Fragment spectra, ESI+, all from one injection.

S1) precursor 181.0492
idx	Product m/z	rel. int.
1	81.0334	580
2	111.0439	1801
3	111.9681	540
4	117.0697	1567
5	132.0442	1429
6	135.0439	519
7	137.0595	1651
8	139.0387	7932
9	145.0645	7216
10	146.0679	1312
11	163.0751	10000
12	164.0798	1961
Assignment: Losses from the precursor: C2H2O to 139.0387, CO2 to 137.0595. Likely formula C9H8O4 ([M+H]+, ion C9H9O4+). Elutes at 1.3 min.

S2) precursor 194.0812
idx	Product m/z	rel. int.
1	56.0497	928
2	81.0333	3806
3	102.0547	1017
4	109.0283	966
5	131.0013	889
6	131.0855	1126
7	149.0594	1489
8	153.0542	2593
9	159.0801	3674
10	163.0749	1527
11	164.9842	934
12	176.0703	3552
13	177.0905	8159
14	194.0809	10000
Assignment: Losses from the precursor: H2O to 176.0703, CH3NO to 149.0594. Fragments: 176.0703 C10H10NO2+, 153.0542 C8H9O3+, 149.0594 C9H9O2+, 81.0333 C5H5O+. Best ion formula, uncertain: C10H12NO3+. Elutes at 1.4 min.

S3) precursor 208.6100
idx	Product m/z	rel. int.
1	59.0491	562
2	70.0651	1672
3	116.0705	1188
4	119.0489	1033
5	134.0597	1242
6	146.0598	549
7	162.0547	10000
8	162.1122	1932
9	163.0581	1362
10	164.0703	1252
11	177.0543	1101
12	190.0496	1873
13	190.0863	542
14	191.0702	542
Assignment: No formula scored well. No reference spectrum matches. Elutes at 1.4 min.

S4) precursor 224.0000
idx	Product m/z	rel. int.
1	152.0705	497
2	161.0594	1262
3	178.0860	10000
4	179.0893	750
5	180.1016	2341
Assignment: Best ion formula, uncertain: C9H9Cl2NNa+. Some main peaks are unassigned, so the spectrum may be mixed. Elutes at 1.5 min.

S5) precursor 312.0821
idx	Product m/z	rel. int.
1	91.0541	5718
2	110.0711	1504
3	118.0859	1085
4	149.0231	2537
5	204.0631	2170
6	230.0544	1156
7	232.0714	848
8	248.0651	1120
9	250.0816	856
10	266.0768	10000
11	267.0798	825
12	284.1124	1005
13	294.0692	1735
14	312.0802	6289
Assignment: Losses from the precursor: CH2O2 to 266.0768, CH2O2 + H2O to 248.0651. Formula candidates: C12H14N3O7+, score 0.90. If right, neutral C12H13N3O7, [M+H]+. Assuming C12H14N3O7+: fragment formulas: 266.0768 C11H12N3O5+, 248.0651 C11H10N3O4+, 230.0544 C11H8N3O3+, 149.0231 C8H5O3+, 110.0711 C5H8N3+, 91.0541 C7H7+. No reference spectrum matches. Elutes at 1.3 min.

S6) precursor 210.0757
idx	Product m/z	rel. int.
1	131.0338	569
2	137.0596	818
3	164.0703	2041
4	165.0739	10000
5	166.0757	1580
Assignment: Losses from the precursor: CH2O2 to 164.0703. Fragments: 164.0703 C9H10NO2+, 137.0596 C8H9O2+. Likely formula C10H11NO4 ([M+H]+, ion C10H12NO4+). Some main peaks are unassigned, so the spectrum may be mixed. Elutes at 1.6 min.

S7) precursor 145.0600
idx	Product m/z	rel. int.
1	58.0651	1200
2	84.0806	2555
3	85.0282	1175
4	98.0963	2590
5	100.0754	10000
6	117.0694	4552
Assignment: Low-mass fragments fit 85.0282 C4H5O2+, 58.0651 C3H8N+. No formula scored well. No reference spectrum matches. Elutes at 1.5 min.

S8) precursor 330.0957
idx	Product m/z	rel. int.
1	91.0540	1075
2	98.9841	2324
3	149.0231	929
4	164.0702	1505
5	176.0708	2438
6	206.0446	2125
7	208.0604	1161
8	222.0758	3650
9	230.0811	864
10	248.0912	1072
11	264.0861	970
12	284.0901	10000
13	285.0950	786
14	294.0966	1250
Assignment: Likely metal adduct ion. Elutes at 1.7 min.

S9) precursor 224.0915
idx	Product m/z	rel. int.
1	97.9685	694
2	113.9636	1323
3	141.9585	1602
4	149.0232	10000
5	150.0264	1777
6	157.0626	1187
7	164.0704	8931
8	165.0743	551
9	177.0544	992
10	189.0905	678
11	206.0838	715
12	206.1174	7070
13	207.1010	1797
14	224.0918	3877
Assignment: Losses from the precursor: C2H4O2 to 164.0704. Fragments: 164.0704 C9H10NO2+, 149.0232 C8H5O3+. Likely formula C11H13NO4 ([M+H]+, ion C11H14NO4+). Elutes at 1.2 min.
Ranked candidates for C11H13NO4 [M+H]+: O=C(O)CC1NCCc2cc(O)c(O)cc21 (in silico), p=8%; CC1(C(=O)O)NCCc2cc(O)c(O)cc21, p=4%; other, p=88%

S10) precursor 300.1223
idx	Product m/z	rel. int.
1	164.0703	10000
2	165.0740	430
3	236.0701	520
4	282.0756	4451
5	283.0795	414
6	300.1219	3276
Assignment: Best ion formula, uncertain: C17H18NO4+. Elutes at 1.7 min.
Ranked candidates for C17H17NO4 [M+H]+: Oc1cc2c(cc1O)CN1CCc3cc(O)c(O)cc3C1C2, p=46%; other, p=54%

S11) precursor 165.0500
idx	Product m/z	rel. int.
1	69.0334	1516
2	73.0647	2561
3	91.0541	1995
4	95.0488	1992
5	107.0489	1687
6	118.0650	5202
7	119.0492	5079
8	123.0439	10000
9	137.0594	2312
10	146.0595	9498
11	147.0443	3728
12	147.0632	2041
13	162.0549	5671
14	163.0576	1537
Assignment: Low-mass fragments fit 118.0650 C8H8N+. No formula scored well. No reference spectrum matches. Elutes at 1.5 min.

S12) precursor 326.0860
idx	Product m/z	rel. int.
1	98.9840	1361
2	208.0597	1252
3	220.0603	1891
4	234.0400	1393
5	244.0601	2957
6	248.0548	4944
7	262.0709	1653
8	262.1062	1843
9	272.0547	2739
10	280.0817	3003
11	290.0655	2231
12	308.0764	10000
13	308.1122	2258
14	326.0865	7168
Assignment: Losses from the precursor: H2O to 308.0764, 2 H2O to 290.0655, CH2O2 to 280.0817, 3 H2O to 272.0547. [M+H]+ of C14H15NO8; a weak lead is Pancratistatin, O=C1NC2C(O)C(O)C(O)C(O)C2c2cc3c(c(O)c21)OCO3 or something close to it. Elutes at 1.6 min.
Ranked candidates for C14H15NO8 [M+H]+: Pancratistatin, O=C1NC2C(O)C(O)C(O)C(O)C2c2cc3c(c(O)c21)OCO3, p=25%; other, p=75%

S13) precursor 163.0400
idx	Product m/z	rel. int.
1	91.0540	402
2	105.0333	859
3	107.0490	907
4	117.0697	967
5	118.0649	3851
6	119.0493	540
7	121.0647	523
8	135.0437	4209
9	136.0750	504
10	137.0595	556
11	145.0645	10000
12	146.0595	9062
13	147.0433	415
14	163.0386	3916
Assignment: No formula scored well. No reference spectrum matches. Elutes at 1.4 min.

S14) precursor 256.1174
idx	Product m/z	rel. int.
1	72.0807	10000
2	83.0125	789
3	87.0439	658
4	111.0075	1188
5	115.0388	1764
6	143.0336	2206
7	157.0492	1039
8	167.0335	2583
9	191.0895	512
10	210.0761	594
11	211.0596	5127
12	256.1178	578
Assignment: Losses from the precursor: C2H7N to 211.0596. Peaks explained: 211.0596 C10H11O5+, 167.0335 C8H7O4+, 143.0336 C6H7O4+, 115.0388 C5H7O3+, 111.0075 C5H3O3+, 72.0807 C4H10N+. Likely formula C12H17NO5 ([M+H]+, ion C12H18NO5+). Elutes at 1.6 min.

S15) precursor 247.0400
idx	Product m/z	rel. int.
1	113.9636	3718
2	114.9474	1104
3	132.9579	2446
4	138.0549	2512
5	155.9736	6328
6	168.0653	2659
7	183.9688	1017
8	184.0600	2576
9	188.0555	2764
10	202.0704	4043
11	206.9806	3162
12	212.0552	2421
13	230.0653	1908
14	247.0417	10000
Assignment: Low-mass fragments fit 138.0549 C7H8NO2+. No formula scored well. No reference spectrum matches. Elutes at 1.6 min.

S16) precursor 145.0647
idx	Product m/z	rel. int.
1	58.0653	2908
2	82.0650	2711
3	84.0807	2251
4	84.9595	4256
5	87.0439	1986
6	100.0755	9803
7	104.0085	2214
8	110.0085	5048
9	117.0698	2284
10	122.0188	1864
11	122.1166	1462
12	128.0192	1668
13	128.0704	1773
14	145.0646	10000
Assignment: Losses from the precursor: CO to 117.0698. Low-mass fragments fit 117.0698 C9H9+, 84.0807 C5H10N+, 82.0650 C5H8N+. Often a marker: 84.0807 (lysine or pipecolate immonium); isomers are possible. No formula scored well. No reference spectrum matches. Elutes at 1.2 min.

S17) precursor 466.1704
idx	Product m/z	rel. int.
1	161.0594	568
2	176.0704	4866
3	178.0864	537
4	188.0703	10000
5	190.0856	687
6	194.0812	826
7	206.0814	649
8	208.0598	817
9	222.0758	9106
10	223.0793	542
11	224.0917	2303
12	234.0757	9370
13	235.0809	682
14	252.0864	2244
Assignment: Formula candidates: C22H28NO10+, score 0.77. If right, neutral C22H24O10, [M+NH4]+. Assuming C22H28NO10+: main product ions: 252.0864 C12H14NO5+, 234.0757 C12H12NO4+, 224.0917 C11H14NO4+, 222.0758 C11H12NO4+, 188.0703 C11H10NO2+, 176.0704 C10H10NO2+. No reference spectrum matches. Elutes at 1.6 min.

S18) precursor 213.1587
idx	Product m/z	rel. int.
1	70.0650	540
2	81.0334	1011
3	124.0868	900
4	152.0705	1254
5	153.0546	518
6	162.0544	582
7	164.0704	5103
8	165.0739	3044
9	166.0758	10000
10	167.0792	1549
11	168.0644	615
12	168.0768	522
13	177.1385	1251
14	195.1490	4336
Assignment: Losses from the precursor: H2O to 195.1490, 2 H2O to 177.1385. Low-mass fragments fit 70.0650 C4H8N+. No formula scored well. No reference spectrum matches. Elutes at 1.4 min.

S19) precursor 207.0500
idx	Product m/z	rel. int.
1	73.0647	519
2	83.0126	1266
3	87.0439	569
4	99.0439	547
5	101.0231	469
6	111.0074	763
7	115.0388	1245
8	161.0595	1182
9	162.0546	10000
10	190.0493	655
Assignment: Assigned ions: 115.0388 C5H7O3+, 111.0074 C5H3O3+, 87.0439 C4H7O2+, 83.0126 C4H3O2+. Likely formula C7H10O7 ([M+H]+, ion C7H11O7+). Some main peaks are unassigned, so the spectrum may be mixed. Elutes at 1.5 min.

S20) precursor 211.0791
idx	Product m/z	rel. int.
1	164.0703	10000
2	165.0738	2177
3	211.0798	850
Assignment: Best ion formula, uncertain: C10H12NO4+. What was isolated is the M+1 isotope of that ion. Elutes at 1.7 min.

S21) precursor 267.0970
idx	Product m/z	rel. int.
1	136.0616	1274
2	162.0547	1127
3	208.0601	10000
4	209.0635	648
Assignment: Main product ions: 208.0601 C10H10NO4+, 162.0547 C9H8NO2+. Best ion formula, uncertain: C12H15N2O5+. Elutes at 1.3 min.

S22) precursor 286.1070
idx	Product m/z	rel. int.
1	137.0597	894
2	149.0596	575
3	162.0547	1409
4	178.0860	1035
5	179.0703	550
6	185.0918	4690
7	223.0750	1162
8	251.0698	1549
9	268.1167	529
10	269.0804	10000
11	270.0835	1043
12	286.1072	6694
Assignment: Losses from the precursor: NH3 to 269.0804, H2O + NH3 to 251.0698. Assigned ions: 269.0804 C16H13O4+, 251.0698 C16H11O3+. [M+H]+ of C16H15NO4; a weak lead is Oc1cc2c(cc1O)C1Cc3cc(O)c(O)cc3C(C2)N1 or something close to it. Elutes at 1.3 min.
Ranked candidates for C16H15NO4 [M+H]+: Oc1cc2c(cc1O)C1Cc3cc(O)c(O)cc3C(C2)N1, p=28%; other, p=72%

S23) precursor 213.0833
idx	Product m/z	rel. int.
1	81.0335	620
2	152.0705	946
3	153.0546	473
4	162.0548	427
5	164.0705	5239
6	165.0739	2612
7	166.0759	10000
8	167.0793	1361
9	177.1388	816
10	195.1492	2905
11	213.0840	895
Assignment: Low-mass fragments fit 152.0705 C8H10NO2+. No formula scored well. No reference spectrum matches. Elutes at 1.4 min.

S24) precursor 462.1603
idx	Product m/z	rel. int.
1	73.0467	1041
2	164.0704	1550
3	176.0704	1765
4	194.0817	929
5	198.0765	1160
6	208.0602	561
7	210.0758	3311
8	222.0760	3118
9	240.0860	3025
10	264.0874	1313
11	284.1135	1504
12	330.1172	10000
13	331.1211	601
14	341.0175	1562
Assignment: Losses from the precursor: C5H8O4 to 330.1172. Fragment formulas: 330.1172 C14H20NO8+, 222.0760 C11H12NO4+, 210.0758 C10H12NO4+. Best ion formula, uncertain: C19H28NO12+. Elutes at 1.4 min.

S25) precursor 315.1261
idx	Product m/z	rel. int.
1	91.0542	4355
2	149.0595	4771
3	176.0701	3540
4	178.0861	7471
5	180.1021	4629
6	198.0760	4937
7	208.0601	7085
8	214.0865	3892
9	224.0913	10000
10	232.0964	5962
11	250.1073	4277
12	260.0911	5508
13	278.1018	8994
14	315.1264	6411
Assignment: Likely formula C14H19NO7 ([M+H]+, ion C14H20NO7+). What was isolated is the M+1 isotope of that ion. Elutes at 1.3 min.

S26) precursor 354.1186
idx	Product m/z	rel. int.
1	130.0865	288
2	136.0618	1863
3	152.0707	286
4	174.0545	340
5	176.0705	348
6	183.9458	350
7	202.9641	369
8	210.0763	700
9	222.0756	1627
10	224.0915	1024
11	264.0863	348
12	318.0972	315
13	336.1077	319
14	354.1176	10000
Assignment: Losses from the precursor: H2O to 336.1077, 2 H2O to 318.0972, C5H8O4 to 222.0756, C6H12O6 to 174.0545. Low-mass fragments fit 152.0707 C8H10NO2+, 130.0865 C6H12NO2+. No formula scored well. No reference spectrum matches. Elutes at 1.5 min.

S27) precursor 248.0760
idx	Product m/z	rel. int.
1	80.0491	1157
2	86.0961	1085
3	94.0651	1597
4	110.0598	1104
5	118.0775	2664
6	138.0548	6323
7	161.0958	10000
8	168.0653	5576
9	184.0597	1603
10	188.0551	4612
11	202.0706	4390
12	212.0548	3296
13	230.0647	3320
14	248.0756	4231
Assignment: Losses from the precursor: H2O to 230.0647, 2 H2O to 212.0548, CH2O2 to 202.0706, C2H4O2 to 188.0551. Peaks explained: 202.0706 C8H12NO5+, 188.0551 C7H10NO5+, 168.0653 C8H10NO3+, 138.0548 C7H8NO2+. Best ion formula, uncertain: C9H14NO7+. Elutes at 1.4 min.

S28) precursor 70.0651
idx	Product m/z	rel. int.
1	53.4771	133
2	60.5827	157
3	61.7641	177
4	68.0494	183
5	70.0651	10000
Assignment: Best ion formula, uncertain: C4H8N+. Possibly formed in the source. Elutes at 1.3 min.

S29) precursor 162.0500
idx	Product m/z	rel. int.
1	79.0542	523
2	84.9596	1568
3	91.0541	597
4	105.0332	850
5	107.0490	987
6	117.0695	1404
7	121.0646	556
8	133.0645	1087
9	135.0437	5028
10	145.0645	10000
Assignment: Low-mass fragments fit 117.0695 C9H9+, 91.0541 C7H7+. No formula scored well. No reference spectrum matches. Elutes at 1.4 min.

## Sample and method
Organisms in the study include: Bacteria, Fungi
Mass spectrometer: Q Exactive Plus
Sample: extract: 50% methanol soak; material: wood shavings extract; method: reverse phase LC-MS/MS, Q Exactive Plus
Title: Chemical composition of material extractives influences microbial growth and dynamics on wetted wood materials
Keywords: metabolomics, built environment, wood
